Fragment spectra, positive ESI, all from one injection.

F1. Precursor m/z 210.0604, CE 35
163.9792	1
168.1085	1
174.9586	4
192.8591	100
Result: Ion formula C6H12NO7+; adduct and structure open. This scan alone may not settle the call. Some main peaks are unassigned, so the spectrum may be mixed. It comes off at 18.5 min.

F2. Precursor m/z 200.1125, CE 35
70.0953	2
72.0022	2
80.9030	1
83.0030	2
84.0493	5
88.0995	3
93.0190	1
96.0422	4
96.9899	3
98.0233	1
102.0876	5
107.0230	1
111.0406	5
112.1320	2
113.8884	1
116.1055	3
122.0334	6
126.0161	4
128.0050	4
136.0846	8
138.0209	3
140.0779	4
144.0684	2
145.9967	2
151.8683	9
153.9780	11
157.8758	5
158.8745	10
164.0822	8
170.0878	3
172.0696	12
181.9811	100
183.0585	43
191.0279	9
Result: Best ion formula, uncertain: C6H18NO6+. Another ion of the same compound would help confirm this. Some main peaks are unassigned, so the spectrum may be mixed. It comes off at 17.9 min.

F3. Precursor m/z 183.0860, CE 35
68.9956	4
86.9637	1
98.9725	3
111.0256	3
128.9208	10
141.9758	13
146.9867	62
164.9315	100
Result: Best ion formula, uncertain: C6H15O6+. This scan alone may not settle the call. Some main peaks are unassigned, so the spectrum may be mixed. The spectrum may be mixed. It comes off at 18.2 min.

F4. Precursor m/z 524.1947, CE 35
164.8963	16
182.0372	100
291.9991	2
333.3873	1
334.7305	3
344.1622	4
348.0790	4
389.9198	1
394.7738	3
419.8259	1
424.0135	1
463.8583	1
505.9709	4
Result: Tentative formulas, best first: C27H31N3O6P+, score 0.10. It comes off at 18.8 min.

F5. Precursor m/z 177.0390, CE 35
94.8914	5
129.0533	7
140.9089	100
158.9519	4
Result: Ion formula C6H9O6+; adduct and structure open. This scan alone may not settle the call. Some main peaks are unassigned, so the spectrum may be mixed. It comes off at 18.6 min.

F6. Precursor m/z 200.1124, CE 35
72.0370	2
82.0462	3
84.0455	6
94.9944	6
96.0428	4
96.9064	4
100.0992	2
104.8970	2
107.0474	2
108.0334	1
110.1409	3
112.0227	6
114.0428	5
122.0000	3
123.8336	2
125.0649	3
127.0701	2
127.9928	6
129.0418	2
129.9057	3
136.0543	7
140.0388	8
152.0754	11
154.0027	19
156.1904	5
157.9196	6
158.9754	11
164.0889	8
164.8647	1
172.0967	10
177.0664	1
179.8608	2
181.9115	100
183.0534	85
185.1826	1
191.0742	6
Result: Best ion formula, uncertain: C6H18NO6+. Another ion of the same compound would help confirm this. Some main peaks are unassigned, so the spectrum may be mixed. It comes off at 18.0 min.

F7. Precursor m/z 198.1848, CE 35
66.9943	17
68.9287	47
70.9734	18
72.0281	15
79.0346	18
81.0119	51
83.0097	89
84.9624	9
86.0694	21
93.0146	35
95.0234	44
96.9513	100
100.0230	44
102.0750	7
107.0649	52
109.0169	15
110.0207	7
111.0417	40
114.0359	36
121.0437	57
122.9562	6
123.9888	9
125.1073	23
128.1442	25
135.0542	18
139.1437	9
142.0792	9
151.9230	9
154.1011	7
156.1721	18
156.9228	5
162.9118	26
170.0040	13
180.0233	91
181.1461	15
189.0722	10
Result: No annotation. The spectrum may be mixed. It comes off at 18.1 min.

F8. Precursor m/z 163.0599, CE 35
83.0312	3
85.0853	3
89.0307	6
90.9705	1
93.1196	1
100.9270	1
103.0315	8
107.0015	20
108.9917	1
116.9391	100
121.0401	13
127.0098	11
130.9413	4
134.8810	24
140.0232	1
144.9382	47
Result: Best ion formula, uncertain: C6H11O5+. Some main peaks are unassigned, so the spectrum may be mixed. It comes off at 17.8 min.

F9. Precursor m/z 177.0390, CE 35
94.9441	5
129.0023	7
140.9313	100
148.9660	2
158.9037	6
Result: Ion formula C6H9O6+; adduct and structure open. This scan alone may not settle the call. Some main peaks are unassigned, so the spectrum may be mixed. The spectrum may be mixed. It comes off at 18.0 min.

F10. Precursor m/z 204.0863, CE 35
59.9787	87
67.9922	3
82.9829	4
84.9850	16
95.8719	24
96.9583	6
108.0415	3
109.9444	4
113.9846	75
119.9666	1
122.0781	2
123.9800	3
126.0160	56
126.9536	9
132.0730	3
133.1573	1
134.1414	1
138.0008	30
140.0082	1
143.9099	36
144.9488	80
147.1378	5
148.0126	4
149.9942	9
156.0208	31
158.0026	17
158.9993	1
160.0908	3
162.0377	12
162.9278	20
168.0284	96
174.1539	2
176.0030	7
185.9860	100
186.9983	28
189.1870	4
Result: Ion formula C8H14NO5+; adduct and structure open. This scan alone may not settle the call. Some main peaks are unassigned, so the spectrum may be mixed. It comes off at 18.2 min.

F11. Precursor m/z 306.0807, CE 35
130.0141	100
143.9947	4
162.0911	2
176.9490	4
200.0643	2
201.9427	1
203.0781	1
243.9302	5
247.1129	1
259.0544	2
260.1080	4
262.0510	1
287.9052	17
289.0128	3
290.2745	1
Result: No annotation. It comes off at 18.1 min.

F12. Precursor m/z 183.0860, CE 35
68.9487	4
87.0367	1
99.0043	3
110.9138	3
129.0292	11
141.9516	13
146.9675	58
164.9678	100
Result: Best ion formula, uncertain: C6H15O6+. Some main peaks are unassigned, so the spectrum may be mixed. It comes off at 18.1 min.

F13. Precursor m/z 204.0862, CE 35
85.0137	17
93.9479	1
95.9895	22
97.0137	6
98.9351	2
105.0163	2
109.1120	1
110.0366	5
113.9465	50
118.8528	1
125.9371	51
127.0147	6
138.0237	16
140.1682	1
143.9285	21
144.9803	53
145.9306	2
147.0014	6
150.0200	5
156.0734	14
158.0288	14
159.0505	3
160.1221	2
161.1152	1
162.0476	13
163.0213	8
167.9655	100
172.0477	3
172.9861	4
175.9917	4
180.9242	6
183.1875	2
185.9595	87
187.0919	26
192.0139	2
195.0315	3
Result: Ion formula C8H14NO5+; adduct and structure open. This scan alone may not settle the call. Some main peaks are unassigned, so the spectrum may be mixed. It comes off at 18.2 min.

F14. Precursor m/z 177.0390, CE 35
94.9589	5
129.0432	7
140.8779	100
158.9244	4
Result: Ion formula C6H9O6+; adduct and structure open. This scan alone may not settle the call. Some main peaks are unassigned, so the spectrum may be mixed. It comes off at 18.6 min.

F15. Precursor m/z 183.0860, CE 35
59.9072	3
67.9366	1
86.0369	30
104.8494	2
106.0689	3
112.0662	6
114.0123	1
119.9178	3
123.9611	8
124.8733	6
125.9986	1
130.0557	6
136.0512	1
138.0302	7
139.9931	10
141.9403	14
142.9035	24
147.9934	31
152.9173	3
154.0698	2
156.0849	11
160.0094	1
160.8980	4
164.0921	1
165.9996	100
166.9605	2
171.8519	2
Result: Best ion formula, uncertain: C6H15O6+. This scan alone may not settle the call. Some main peaks are unassigned, so the spectrum may be mixed. The spectrum may be mixed. It comes off at 18.2 min.

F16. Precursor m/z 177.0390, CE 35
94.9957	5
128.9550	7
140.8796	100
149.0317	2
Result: Ion formula C6H9O6+; adduct and structure open. This scan alone may not settle the call. Some main peaks are unassigned, so the spectrum may be mixed. It comes off at 18.1 min.

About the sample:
Listed for the study as a whole: Petroselinum crispum, blank sample
MS platform: LTQ-FT (Thermo Fisher Scientific)
Sample metadata: organism: Petroselinum crispum; tissue: shoot; treatment: greenhouse grown, 34S labeled
Project: LC-MS analysis of parsley
Accession: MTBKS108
